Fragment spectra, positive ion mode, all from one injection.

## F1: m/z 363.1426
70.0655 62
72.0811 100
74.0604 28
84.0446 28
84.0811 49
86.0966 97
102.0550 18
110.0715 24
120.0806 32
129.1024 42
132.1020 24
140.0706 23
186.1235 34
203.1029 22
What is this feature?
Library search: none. No confident formula. Small ions: 140.0706 C7H10NO2+, 132.1020 C6H14NO2+, 129.1024 C6H13N2O+, 120.0806 C8H10N+, 110.0715 C5H8N3+, 102.0550 C4H8NO2+, 86.0966 C5H12N+, 84.0811 C5H10N+, 84.0446 C4H6NO+, 74.0604 C3H8NO+, 72.0811 C4H10N+, 70.0655 C4H8N+. Retention time: 54 s.

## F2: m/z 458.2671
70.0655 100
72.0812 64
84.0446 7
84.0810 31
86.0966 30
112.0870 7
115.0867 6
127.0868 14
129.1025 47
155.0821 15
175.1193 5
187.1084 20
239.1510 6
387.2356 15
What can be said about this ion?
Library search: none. No confident formula. Small ions: 155.0821 C7H11N2O2+, 129.1025 C6H13N2O+, 127.0868 C6H11N2O+, 115.0867 C5H11N2O+, 112.0870 C5H10N3+, 86.0966 C5H12N+, 84.0810 C5H10N+, 84.0446 C4H6NO+, 72.0812 C4H10N+, 70.0655 C4H8N+. Retention time: 54 s.

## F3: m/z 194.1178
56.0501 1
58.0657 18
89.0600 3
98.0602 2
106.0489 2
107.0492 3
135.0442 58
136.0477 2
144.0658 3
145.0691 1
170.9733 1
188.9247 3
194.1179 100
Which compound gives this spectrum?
Tentatively (4-carboxyphenyl)methyl-trimethylazanium, C[N+](C)(C)Cc1ccc(C(=O)O)cc1 (C11H16NO2, [M]+). (p = 0.56). Retention time: 56 s.
Chance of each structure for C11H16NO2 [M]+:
(4-carboxyphenyl)methyl-trimethylazanium, C[N+](C)(C)Cc1ccc(C(=O)O)cc1: 56%
(3-carboxyphenyl)methyl-trimethylazanium, C[N+](C)(C)Cc1cccc(C(=O)O)c1: 6%
other: 38%
Peaks:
194.1179 = precursor
135.0442 = C8H7O2+ (C3H9N lost)
107.0492 = C7H7O+ (C4H9NO lost)
58.0657 = C3H8N+

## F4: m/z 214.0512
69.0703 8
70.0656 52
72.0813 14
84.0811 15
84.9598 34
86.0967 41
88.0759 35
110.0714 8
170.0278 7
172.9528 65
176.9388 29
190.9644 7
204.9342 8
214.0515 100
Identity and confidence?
Composition C7H13NNaO3S+; not identified further. Likely class: Carboxylic acids and derivatives. This ion alone may not settle the call. (p = 0.93). Retention time: 56 s.
Peaks:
214.0515 = precursor
88.0759 = C4H10NO+
86.0967 = C5H12N+
84.0811 = C5H10N+
72.0813 = C4H10N+
70.0656 = C4H8N+
69.0703 = C5H9+

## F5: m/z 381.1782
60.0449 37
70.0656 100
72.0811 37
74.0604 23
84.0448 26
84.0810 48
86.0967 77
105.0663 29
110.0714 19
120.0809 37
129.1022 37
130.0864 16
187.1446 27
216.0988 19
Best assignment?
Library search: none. No confident formula. Small ions: 130.0864 C6H12NO2+, 129.1022 C6H13N2O+, 120.0809 C8H10N+, 110.0714 C5H8N3+, 105.0663 C3H9N2O2+, 86.0967 C5H12N+, 84.0810 C5H10N+, 84.0448 C4H6NO+, 74.0604 C3H8NO+, 72.0811 C4H10N+, 70.0656 C4H8N+, 60.0449 C2H6NO+. Retention time: 57 s.

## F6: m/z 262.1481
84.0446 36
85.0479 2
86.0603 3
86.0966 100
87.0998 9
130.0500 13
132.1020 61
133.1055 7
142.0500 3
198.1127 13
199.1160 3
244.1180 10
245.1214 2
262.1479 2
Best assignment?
[M+H]+ of C11H20N2O5; a weak lead is gamma-Glutamylleucine, CC(C)CC(NC(=O)CCC(N)C(=O)O)C(=O)O or something close to it. Likely class: Carboxylic acids and derivatives. The selected precursor is its M+1 isotope peak. (p = 0.52). Retention time: 57 s.

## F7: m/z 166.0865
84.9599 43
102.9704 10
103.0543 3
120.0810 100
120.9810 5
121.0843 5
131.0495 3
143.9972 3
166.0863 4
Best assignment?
Tentatively Phenylalanine, NC(Cc1ccccc1)C(=O)O (C9H11NO2, [M+H]+). (p = 0.62). Retention time: 59 s.
Chance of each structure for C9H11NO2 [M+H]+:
Phenylalanine, NC(Cc1ccccc1)C(=O)O: 62%
other: 38%
Peaks:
166.0863 = precursor
120.0810 = C8H10N+ (CH2O2 lost)

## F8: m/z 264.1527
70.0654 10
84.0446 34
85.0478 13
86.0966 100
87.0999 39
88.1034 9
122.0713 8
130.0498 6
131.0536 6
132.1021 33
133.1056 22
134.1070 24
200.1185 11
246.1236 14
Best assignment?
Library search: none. No confident formula. Small ions: 122.0713 C6H8N3+, 86.0966 C5H12N+, 70.0654 C4H8N+. Retention time: 59 s.

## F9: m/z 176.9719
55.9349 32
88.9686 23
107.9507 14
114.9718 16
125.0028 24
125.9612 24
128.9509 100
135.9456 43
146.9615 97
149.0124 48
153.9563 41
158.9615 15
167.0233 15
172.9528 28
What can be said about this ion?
Likely inorganic or metal-containing ion. (p = 0.80). Retention time: 60 s.

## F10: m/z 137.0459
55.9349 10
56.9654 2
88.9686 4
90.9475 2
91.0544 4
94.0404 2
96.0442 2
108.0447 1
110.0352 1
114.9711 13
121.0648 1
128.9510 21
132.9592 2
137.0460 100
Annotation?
Tentative composition C5H5N4O+. This spectrum alone may not be enough to confirm it. Retention time: 61 s.

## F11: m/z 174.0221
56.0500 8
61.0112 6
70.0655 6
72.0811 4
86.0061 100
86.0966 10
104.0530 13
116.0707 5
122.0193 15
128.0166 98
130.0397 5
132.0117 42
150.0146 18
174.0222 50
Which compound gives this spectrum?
Ion C6H8NO3S+, likely [M+H]+ of C6H7NO3S; structure open. (p = 0.89). Retention time: 62 s.
Chance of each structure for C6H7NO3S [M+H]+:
CC(=O)C1=NC(C(=O)O)CS1 (in silico): 17%
7-oxo-4-thia-1-azabicyclo[3.2.0]heptane-2-carboxylic acid, O=C(O)C1CSC2CC(=O)N21: 11%
7-oxo-4-thia-1-azabicyclo[3.2.0]heptane-3-carboxylic acid, O=C(O)C1CN2C(=O)CC2S1: 4%
other: 68%
Peaks:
174.0222 = precursor
132.0117 = C4H6NO2S+ (C2H2O lost)
128.0166 = C5H6NOS+ (CH2O2 lost)
86.0061 = C3H4NS+ (C3H4O3 lost)
70.0655 = C4H8N+
61.0112 = C2H5S+
56.0500 = C3H6N+

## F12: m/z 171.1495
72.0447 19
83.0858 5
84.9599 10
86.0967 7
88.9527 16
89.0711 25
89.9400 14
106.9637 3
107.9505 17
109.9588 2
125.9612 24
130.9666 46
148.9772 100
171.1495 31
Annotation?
Tentative composition C9H19N2O+. Some main peaks are unassigned, so the spectrum may be mixed. Retention time: 62 s.

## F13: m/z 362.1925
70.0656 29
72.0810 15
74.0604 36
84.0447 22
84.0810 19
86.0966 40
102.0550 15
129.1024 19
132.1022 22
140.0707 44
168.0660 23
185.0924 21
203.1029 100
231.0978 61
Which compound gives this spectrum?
[M+H]+ of C15H27N3O7; a weak lead is Thr-Glu-Ile, CCC(C)C(NC(=O)C(CCC(=O)O)NC(=O)C(N)C(C)O)C(=O)O or something close to it. Likely class: Polypeptides. (p = 0.51). Retention time: 62 s.
Chance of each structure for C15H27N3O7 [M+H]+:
Thr-Glu-Leu, CC(C)CC(NC(=O)C(CCC(=O)O)NC(=O)C(N)C(C)O)C(=O)O: 25%
Thr-Glu-Ile, CCC(C)C(NC(=O)C(CCC(=O)O)NC(=O)C(N)C(C)O)C(=O)O: 9%
other: 66%
Peaks:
231.0978 = C9H15N2O5+
203.1029 = C8H15N2O4+
185.0924 = C8H13N2O3+
168.0660 = C8H10NO3+
140.0707 = C7H10NO2+
132.1022 = C6H14NO2+
129.1024 = C6H13N2O+
102.0550 = C4H8NO2+
86.0966 = C5H12N+
84.0810 = C5H10N+
84.0447 = C4H6NO+
74.0604 = C3H8NO+
72.0810 = C4H10N+
70.0656 = C4H8N+

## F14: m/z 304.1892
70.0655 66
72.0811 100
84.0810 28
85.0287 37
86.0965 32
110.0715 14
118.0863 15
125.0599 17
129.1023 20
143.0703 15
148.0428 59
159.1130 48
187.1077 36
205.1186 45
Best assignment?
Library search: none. No confident formula. Small ions: 143.0703 C7H11O3+, 129.1023 C6H13N2O+, 125.0599 C7H9O2+, 118.0863 C5H12NO2+, 110.0715 C5H8N3+, 86.0965 C5H12N+, 85.0287 C4H5O2+, 84.0810 C5H10N+, 72.0811 C4H10N+, 70.0655 C4H8N+. Retention time: 63 s.

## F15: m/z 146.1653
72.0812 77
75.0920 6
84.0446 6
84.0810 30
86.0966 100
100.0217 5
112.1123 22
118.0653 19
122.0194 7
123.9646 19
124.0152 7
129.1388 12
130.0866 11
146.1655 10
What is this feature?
Tentatively spermidine, NCCCCNCCCN (C7H19N3, [M+H]+). Likely class: Organonitrogen compounds. A better scan would help confirm this. (p = 0.63). Retention time: 63 s.
Chance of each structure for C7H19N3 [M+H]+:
spermidine, NCCCCNCCCN: 63%
other: 37%
Peaks:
146.1655 = precursor
129.1388 = C7H17N2+ (NH3 lost)
86.0966 = C5H12N+ (C2H8N2 lost)
75.0920 = C3H11N2+ (C4H9N lost)
72.0812 = C4H10N+ (C3H10N2 lost)

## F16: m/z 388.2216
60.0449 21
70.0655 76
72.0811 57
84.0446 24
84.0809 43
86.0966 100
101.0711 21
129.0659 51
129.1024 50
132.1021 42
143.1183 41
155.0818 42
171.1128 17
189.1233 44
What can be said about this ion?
Ion C16H30N5O6+, likely [M+H]+ of C16H29N5O6; structure open. Likely class: Polypeptides. (p = 0.88). Retention time: 64 s.
Peaks:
189.1233 = C8H17N2O3+
171.1128 = C8H15N2O2+
155.0818 = C7H11N2O2+
143.1183 = C7H15N2O+
132.1021 = C6H14NO2+
129.1024 = C6H13N2O+
129.0659 = C5H9N2O2+
101.0711 = C4H9N2O+
86.0966 = C5H12N+
84.0809 = C5H10N+
84.0446 = C4H6NO+
72.0811 = C4H10N+
70.0655 = C4H8N+
60.0449 = C2H6NO+

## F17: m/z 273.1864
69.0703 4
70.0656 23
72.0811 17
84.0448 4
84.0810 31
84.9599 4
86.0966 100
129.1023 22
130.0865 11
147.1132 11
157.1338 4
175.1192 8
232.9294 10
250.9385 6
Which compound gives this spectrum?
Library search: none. No confident formula. Small ions: 72.0811 C4H10N+, 70.0656 C4H8N+. Retention time: 65 s.

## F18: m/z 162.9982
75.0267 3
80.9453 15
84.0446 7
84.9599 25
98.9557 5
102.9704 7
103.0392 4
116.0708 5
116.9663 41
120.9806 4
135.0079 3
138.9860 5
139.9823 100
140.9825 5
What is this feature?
Likely inorganic or metal-containing ion. A better scan would help confirm this. (p = 0.78). Retention time: 65 s.

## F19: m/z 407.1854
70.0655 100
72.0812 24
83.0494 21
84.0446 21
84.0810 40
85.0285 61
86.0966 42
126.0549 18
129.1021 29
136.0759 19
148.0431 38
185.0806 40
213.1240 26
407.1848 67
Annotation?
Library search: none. Formula candidates: C17H31N2O7S+ 0.22. Small ions: 136.0759 C8H10NO+, 129.1021 C6H13N2O+, 126.0549 C6H8NO2+, 86.0966 C5H12N+, 85.0285 C4H5O2+, 84.0810 C5H10N+, 84.0446 C4H6NO+, 83.0494 C5H7O+, 72.0812 C4H10N+, 70.0655 C4H8N+. Retention time: 68 s.

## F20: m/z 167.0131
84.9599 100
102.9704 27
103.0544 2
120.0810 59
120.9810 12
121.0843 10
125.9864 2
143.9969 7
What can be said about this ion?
Probably not a sample metabolite as such: calcium adduct ion, CaC5H7N2O2+. (p = 0.86). Retention time: 68 s.

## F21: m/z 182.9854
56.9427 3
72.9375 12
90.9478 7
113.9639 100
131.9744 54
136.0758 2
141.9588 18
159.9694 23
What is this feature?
Likely inorganic or metal-containing ion. (p = 0.80). Retention time: 68 s.

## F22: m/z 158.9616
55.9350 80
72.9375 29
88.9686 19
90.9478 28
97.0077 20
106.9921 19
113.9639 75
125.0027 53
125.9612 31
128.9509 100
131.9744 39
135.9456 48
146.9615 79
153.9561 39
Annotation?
Likely inorganic or metal-containing ion. (p = 0.80). Retention time: 69 s.

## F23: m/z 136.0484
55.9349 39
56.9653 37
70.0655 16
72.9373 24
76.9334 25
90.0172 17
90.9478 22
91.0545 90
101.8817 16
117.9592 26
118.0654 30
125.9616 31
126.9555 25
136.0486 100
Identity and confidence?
Likely inorganic or metal-containing ion. A better scan would help confirm this. (p = 0.78). Retention time: 69 s.

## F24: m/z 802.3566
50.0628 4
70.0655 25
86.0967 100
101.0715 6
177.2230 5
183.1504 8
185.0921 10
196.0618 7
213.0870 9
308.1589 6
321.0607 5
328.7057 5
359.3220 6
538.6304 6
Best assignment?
Ion C32H52N9O15+, likely [M+H]+ of C32H51N9O15; structure open. A better scan would help confirm this. (p = 0.70). Retention time: 71 s.
Chance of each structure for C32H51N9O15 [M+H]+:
CCC(C)C(NC(=O)C1CCCN1C(=O)C(N)CC(=O)O)C(=O)NC(CCC(N)=O)C(=O)NC(CC(N)=O)C(=O)NC(C(=O)NC(CC(=O)O)C(=O)O)C(C)O (in silico): 11%
other: 89%
Peaks:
321.0607 = C15H13O8+
308.1589 = C11H18N9O2+
213.0870 = C9H13N2O4+
196.0618 = C10H6N5+
185.0921 = C8H13N2O3+
183.1504 = C10H19N2O+
101.0715 = C4H9N2O+
86.0967 = C5H12N+
70.0655 = C4H8N+

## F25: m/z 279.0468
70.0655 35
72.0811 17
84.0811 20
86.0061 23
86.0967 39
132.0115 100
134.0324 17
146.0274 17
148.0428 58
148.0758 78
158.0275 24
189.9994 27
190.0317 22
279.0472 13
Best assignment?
Ion C9H15N2O4S2+, likely [M+H]+ of C9H14N2O4S2; structure open. (p = 0.80). Retention time: 71 s.
Chance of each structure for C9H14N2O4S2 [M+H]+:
O=C(O)C1CSC(CC2NC(C(=O)O)CS2)N1 (in silico): 20%
other: 80%
Peaks:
279.0472 = precursor
189.9994 = C6H8NO2S2+ (C3H7NO2 lost)
158.0275 = C6H8NO2S+
148.0758 = C9H10NO+
148.0428 = C5H10NO2S+
146.0274 = C5H8NO2S+
132.0115 = C4H6NO2S+
86.0967 = C5H12N+
86.0061 = C3H4NS+
84.0811 = C5H10N+
72.0811 = C4H10N+
70.0655 = C4H8N+

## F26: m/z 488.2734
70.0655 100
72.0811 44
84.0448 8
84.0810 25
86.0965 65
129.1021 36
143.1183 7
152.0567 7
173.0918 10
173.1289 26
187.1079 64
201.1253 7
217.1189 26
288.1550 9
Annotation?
Tentative composition C21H38N5O8+. (p = 0.59). Retention time: 72 s.
Peaks:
288.1550 = C12H22N3O5+
217.1189 = C9H17N2O4+
187.1079 = C8H15N2O3+
173.1289 = C8H17N2O2+
173.0918 = C7H13N2O3+
152.0567 = C5H6N5O+
143.1183 = C7H15N2O+
129.1021 = C6H13N2O+
86.0965 = C5H12N+
84.0810 = C5H10N+
84.0448 = C4H6NO+
72.0811 = C4H10N+
70.0655 = C4H8N+

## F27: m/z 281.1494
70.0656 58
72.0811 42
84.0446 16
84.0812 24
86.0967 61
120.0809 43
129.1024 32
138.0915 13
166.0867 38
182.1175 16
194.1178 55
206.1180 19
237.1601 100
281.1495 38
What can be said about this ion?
Tentative composition C14H21N2O4+. A better scan would help confirm this. (p = 0.76). Retention time: 73 s.
Peaks:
281.1495 = precursor
237.1601 = C13H21N2O2+ (CO2 lost)
206.1180 = C12H16NO2+ (C2H5NO2 lost)
194.1178 = C11H16NO2+ (C3H5NO2 lost)
182.1175 = C10H16NO2+ (C4H5NO2 lost)
166.0867 = C9H12NO2+
138.0915 = C8H12NO+
129.1024 = C6H13N2O+
120.0809 = C8H10N+
86.0967 = C5H12N+
84.0812 = C5H10N+
84.0446 = C4H6NO+
72.0811 = C4H10N+
70.0656 = C4H8N+

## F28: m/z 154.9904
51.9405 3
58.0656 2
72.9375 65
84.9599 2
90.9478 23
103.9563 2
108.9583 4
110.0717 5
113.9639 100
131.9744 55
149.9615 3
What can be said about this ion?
Likely inorganic or metal-containing ion. (p = 0.80). Retention time: 74 s.

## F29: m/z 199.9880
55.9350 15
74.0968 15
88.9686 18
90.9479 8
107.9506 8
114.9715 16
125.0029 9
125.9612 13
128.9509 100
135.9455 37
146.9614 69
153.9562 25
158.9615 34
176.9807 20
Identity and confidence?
Likely inorganic or metal-containing ion. (p = 0.80). Retention time: 75 s.
